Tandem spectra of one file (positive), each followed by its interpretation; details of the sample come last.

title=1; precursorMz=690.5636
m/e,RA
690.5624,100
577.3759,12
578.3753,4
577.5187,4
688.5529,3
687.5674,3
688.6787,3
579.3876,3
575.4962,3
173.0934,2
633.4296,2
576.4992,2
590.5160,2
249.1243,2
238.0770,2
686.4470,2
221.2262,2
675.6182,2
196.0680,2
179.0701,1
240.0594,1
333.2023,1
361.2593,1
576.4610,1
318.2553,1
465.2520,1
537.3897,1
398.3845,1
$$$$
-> Best ion formula, uncertain: C40H77NNaO6+. This ion alone may not settle the call. Retention time: 657 s.

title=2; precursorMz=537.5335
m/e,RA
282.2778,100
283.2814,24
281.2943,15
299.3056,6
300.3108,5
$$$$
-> Tentatively N-[2-(hexadecanoylamino)ethyl]hexadecanamide, CCCCCCCCCCCCCCCC(=O)NCCNC(=O)CCCCCCCCCCCCCCC or a related isomer (C34H68N2O2, [M+H]+). Likely class: Fatty Acyls. Retention time: 683 s.
Chance of each structure for C34H68N2O2 [M+H]+: 67% N-[2-(hexadecanoylamino)ethyl]hexadecanamide, CCCCCCCCCCCCCCCC(=O)NCCNC(=O)CCCCCCCCCCCCCCC | 33% something else
Annotated peaks: 281.2943 C18H37N2+ | 282.2778 C18H36NO+ | 299.3056 C18H39N2O+

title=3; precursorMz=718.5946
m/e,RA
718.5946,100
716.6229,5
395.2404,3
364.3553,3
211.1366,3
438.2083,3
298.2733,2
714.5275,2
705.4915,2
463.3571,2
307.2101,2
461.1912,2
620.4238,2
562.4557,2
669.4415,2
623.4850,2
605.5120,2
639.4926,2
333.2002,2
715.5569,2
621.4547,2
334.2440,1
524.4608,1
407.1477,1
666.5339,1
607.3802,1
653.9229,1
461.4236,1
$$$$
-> Composition C42H81NNaO6+; not identified further. This ion alone may not settle the call. Retention time: 699 s.

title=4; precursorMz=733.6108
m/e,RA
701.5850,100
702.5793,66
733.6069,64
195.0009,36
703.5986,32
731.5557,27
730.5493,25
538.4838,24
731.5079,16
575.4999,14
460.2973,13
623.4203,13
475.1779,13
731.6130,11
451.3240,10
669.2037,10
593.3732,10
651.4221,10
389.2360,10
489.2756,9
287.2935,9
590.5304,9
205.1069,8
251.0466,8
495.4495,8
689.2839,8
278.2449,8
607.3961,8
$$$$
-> Precursor loses CH2O to 703.5986, CH4O to 701.5850. Retention time: 667 s.

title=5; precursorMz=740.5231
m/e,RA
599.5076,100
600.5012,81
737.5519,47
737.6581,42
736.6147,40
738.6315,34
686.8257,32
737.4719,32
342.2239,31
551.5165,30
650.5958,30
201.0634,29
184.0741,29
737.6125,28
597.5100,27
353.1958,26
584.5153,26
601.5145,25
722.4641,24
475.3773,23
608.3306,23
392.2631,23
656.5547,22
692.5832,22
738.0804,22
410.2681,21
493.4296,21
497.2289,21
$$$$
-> Best ion formula, uncertain: C41H75NO8P+. Retention time: 659 s.

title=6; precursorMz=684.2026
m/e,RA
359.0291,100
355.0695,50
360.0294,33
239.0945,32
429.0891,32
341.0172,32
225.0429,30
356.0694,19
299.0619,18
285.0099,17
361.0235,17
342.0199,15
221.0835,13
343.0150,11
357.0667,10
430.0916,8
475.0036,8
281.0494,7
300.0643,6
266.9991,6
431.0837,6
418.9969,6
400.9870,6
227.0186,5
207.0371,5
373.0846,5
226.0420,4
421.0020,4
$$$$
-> Reads as siloxane background ion. Retention time: 707 s.

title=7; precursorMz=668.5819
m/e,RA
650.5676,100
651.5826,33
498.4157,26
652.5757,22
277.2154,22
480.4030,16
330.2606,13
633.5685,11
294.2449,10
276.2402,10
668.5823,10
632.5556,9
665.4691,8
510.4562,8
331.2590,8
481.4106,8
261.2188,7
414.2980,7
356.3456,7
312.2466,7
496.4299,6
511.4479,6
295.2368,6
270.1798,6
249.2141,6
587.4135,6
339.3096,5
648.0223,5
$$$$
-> Best ion formula, uncertain: C40H78NO6+. Retention time: 656 s.

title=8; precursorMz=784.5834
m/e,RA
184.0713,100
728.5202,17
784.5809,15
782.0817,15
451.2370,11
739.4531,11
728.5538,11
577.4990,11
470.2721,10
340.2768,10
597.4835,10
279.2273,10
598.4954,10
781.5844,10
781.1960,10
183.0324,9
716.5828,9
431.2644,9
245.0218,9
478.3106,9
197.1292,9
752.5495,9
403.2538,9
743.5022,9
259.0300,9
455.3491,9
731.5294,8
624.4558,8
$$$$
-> Best ion formula, uncertain: C44H83NO8P+. Retention time: 672 s.

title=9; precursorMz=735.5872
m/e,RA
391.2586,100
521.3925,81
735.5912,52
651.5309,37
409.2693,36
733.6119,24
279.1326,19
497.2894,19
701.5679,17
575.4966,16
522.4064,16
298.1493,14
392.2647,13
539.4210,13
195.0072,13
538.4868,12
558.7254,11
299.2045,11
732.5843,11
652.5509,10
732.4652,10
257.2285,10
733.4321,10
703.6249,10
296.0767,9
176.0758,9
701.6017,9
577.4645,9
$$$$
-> Best ion formula, uncertain: C43H79N2O7+. Retention time: 661 s.
Annotated peaks: 279.1326 C14H19N2O4+ | 296.0767 C13H14NO7+ | 391.2586 C22H35N2O4+ | 409.2693 C22H37N2O5+ | 521.3925 C30H53N2O5+ | 538.4868 C36H62N2O+• | 575.4966 C32H67N2O6+ (C11H12O lost) | 652.5509 C39H74NO6+ (C4H5NO lost) | 735.5912 precursor

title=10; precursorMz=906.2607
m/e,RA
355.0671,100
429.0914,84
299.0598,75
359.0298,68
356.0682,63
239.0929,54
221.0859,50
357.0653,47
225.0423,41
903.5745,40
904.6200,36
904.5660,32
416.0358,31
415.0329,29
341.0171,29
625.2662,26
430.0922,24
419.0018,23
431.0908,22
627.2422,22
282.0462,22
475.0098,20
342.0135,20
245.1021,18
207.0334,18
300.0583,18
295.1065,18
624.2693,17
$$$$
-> Reads as siloxane background ion. A better scan would help confirm this. Retention time: 679 s.

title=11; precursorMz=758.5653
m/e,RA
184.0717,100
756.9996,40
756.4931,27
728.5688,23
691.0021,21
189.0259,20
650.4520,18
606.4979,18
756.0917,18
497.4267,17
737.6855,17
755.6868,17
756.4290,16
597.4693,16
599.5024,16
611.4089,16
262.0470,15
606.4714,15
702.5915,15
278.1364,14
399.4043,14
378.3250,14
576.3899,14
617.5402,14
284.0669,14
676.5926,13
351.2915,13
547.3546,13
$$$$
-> Composition C42H81NO8P+; not identified further. A better scan would help confirm this. Retention time: 709 s.

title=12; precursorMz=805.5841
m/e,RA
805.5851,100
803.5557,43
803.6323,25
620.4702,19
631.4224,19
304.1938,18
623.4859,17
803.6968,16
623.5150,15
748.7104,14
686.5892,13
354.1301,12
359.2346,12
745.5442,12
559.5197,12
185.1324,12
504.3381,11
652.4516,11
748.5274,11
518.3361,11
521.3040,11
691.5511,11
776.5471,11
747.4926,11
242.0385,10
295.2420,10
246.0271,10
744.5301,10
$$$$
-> Best ion formula, uncertain: C46H82N2O7P+. This ion alone may not settle the call. Retention time: 672 s.

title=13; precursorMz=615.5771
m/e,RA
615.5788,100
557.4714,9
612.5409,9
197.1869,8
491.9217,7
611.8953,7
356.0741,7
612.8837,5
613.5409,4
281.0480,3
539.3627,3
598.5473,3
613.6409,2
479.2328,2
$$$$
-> Best ion formula, uncertain: C38H76N2NaO2+. This ion alone may not settle the call. Retention time: 695 s.

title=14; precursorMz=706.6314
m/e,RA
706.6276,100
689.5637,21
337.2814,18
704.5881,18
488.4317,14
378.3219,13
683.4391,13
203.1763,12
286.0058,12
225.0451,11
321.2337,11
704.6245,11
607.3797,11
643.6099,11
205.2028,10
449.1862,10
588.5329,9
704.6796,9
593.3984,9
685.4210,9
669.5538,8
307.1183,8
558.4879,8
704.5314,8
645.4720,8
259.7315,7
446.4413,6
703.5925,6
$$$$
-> Composition C42H85NNaO5+; not identified further. This ion alone may not settle the call. Retention time: 697 s.

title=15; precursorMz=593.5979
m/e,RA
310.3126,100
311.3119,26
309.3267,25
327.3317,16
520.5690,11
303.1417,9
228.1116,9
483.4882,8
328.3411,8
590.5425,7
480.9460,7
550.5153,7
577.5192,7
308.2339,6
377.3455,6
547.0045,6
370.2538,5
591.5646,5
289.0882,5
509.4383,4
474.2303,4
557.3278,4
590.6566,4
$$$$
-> Composition C38H77N2O2+; not identified further. A better scan would help confirm this. Retention time: 695 s.

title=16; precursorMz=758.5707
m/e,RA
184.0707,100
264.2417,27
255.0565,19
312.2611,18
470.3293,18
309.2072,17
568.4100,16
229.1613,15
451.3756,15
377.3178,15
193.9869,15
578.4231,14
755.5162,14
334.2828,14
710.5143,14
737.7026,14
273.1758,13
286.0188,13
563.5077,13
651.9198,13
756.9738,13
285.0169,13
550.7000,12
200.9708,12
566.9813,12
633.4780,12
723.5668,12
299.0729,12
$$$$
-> Composition C42H81NO8P+; not identified further. A better scan would help confirm this. Retention time: 716 s.

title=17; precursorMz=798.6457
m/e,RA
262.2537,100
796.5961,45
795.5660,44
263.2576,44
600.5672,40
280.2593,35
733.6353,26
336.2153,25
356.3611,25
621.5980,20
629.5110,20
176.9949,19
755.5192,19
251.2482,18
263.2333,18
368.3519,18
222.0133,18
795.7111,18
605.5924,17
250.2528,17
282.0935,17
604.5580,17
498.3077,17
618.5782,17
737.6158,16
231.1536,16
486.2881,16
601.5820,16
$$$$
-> Ion C46H88NO9+, likely [M+H]+ of C46H87NO9; structure open. Retention time: 673 s.

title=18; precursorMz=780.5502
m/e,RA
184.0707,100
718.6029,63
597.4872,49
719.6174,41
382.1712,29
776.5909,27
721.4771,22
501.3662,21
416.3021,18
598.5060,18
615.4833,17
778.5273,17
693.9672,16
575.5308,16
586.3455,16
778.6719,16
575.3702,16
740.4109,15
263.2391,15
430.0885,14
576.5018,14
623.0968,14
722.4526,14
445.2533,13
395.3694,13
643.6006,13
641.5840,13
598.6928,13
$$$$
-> Best ion formula, uncertain: C44H79NO8P+. A better scan would help confirm this. Retention time: 700 s.

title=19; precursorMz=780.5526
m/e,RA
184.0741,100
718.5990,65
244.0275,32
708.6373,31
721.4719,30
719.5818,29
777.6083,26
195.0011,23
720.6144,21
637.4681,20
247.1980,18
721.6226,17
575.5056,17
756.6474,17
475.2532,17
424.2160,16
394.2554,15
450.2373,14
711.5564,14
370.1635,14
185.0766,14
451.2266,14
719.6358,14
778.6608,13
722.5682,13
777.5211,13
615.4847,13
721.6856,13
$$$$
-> Composition C42H80NNaO8P+; not identified further. This ion alone may not settle the call. Retention time: 700 s.

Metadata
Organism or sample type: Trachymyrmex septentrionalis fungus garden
MS platform: maXis
Method: C18 reversed phase, ESI, maXis Q-TOF
Extract: dichloromethane/methanol
Material: fungus garden
Project: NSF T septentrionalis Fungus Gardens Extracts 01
